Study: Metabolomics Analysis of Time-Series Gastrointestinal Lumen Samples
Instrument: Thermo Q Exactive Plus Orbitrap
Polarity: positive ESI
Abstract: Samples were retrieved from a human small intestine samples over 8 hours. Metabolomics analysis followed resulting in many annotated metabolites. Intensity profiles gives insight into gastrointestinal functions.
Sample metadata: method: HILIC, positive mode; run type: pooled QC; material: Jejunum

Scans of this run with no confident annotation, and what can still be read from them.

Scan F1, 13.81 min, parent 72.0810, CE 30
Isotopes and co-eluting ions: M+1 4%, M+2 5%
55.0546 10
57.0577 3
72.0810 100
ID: Ion formula C4H10N+; adduct and structure open. (p = 1.00)

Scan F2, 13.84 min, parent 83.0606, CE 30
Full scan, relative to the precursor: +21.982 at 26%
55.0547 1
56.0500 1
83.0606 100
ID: C4H7N2+; most likely C4H6N2 as [M+H]+. No structure assigned. (p = 0.93).
Possible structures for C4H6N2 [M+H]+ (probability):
  Fomepizole, Cc1cn[nH]c1, p=35%
  4-methylimidazole, Cc1cnc[nH]1, p=5%
  N-methylpyrazole, Cn1cccn1, p=4%
  5-methyl-1H-pyrazole, Cc1ccn[nH]1, p=3%
  1-Methylimidazole, Cn1ccnc1, p=3%
  none of these, p=50%

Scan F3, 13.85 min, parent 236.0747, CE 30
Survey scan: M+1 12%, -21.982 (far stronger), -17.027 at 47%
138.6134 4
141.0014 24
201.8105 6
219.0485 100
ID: Ion formula C12H14NO2S+; adduct and structure open. (p = 0.91)

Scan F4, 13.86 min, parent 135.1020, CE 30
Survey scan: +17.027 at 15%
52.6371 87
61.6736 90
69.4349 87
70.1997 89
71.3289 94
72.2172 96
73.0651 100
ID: Ion formula C6H15O3+; adduct and structure open. A better scan would help confirm this. Much of the strong signal is not assigned to this ion.

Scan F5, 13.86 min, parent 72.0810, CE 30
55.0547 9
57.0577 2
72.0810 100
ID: Ion formula C4H10N+; adduct and structure open. (p = 1.00)

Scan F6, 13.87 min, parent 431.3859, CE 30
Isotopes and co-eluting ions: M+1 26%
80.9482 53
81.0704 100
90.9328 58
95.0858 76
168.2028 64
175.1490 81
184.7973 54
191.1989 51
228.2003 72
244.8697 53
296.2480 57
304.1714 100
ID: Best ion formula, uncertain: C24H51N2O4+. A better scan would help confirm this. Much of the strong signal is not assigned to this ion.

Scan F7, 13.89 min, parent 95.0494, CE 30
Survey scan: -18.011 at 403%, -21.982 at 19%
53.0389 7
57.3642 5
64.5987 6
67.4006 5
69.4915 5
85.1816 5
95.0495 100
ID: Ion formula C6H7O+; adduct and structure open. A better scan would help confirm this.

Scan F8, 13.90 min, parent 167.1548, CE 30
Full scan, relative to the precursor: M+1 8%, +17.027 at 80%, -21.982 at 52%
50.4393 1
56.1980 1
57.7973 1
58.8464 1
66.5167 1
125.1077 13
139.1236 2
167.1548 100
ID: Ion formula C10H19N2+; adduct and structure open. (p = 1.00)

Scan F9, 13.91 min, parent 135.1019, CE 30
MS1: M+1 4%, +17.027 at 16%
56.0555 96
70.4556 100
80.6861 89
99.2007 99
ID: Ion formula C6H15O3+; adduct and structure open. A better scan would help confirm this. Much of the strong signal is not assigned to this ion.

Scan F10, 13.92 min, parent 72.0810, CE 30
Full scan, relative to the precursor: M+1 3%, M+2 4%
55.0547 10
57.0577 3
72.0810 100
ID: C4H10N+; most likely C4H9N as [M+H]+. No structure assigned. (p = 0.92).
Possible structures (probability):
  Pyrrolidine, C1CCNC1 as [M+H]+, p=25%
  1-amino-2-methylpropan-2-ol, CC(C)(O)CN as [M+H-H2O]+, p=5%
  none of these, p=70%

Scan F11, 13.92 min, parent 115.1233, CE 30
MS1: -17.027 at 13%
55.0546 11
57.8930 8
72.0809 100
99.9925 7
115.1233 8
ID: C6H15N2+; most likely C6H14N2 as [M+H]+. No structure assigned. (p = 0.73).
Possible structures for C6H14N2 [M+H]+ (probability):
  1-ethylpiperazine, CCN1CCNCC1, p=9%
  1,2-diethyl-3-methyldiaziridine, CCN1C(C)N1CC, p=3%
  none of these, p=88%

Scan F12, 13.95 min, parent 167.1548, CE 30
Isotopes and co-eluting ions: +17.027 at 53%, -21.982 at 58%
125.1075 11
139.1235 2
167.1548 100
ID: Ion formula C10H19N2+; adduct and structure open. (p = 1.00)

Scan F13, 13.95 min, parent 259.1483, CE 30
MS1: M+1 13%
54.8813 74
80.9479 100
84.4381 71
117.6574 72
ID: Reads as inorganic or metal-containing ion. A better scan would help confirm this. (p = 0.78)

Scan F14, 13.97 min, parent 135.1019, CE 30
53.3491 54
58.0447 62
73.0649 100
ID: Ion formula C6H15O3+; adduct and structure open. A better scan would help confirm this. Much of the strong signal is not assigned to this ion.

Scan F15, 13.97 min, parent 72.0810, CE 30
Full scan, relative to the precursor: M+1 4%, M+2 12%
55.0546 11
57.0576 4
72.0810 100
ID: C4H10N+; most likely C4H9N as [M+H]+. No structure assigned. (p = 0.92).
Possible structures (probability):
  Pyrrolidine, C1CCNC1 as [M+H]+, p=25%
  1-amino-2-methylpropan-2-ol, CC(C)(O)CN as [M+H-H2O]+, p=5%
  none of these, p=70%

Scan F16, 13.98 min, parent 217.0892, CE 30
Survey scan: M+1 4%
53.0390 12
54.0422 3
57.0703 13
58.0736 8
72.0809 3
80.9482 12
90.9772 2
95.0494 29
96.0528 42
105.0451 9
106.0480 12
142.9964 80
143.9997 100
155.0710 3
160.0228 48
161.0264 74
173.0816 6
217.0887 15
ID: Precursor loses C4H8 to 161.0264. By mass alone: 95.0494 C6H7O+, 57.0703 C4H9+, 53.0390 C4H5+.

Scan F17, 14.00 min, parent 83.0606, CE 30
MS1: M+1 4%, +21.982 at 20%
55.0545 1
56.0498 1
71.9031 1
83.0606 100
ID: C4H7N2+; most likely C4H6N2 as [M+H]+. No structure assigned.

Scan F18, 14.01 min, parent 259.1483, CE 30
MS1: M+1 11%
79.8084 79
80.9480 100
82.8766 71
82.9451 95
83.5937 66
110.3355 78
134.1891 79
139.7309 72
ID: Reads as inorganic or metal-containing ion. A better scan would help confirm this. (p = 0.78)

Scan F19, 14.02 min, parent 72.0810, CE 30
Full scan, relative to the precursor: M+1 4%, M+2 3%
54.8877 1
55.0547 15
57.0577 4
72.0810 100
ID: Ion formula C4H10N+; adduct and structure open. (p = 1.00)

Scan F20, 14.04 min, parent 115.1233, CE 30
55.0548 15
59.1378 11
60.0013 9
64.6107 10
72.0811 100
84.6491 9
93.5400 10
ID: C6H15N2+; most likely C6H14N2 as [M+H]+. No structure assigned. (p = 0.78)

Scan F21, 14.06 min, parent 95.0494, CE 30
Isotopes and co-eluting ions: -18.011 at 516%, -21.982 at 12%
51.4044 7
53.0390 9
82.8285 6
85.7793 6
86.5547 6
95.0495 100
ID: Ion formula C6H7O+; adduct and structure open. A better scan would help confirm this.

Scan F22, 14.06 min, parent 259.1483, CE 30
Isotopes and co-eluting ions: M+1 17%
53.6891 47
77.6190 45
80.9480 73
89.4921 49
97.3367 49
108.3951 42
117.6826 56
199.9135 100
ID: Reads as inorganic or metal-containing ion. A better scan would help confirm this. (p = 0.78)

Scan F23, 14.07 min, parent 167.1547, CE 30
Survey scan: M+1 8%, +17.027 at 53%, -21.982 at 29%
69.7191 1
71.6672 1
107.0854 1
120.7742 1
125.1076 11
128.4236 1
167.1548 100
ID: Ion formula C10H19N2+; adduct and structure open. (p = 0.99)

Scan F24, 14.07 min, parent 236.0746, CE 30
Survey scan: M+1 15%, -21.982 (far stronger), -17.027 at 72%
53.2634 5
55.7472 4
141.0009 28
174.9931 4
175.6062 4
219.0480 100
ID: Ion formula C12H14NO2S+; adduct and structure open. (p = 0.99)

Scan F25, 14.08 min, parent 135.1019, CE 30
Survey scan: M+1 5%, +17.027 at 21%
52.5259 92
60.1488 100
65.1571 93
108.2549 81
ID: Ion formula C6H15O3+; adduct and structure open. A better scan would help confirm this. Much of the strong signal is not assigned to this ion.
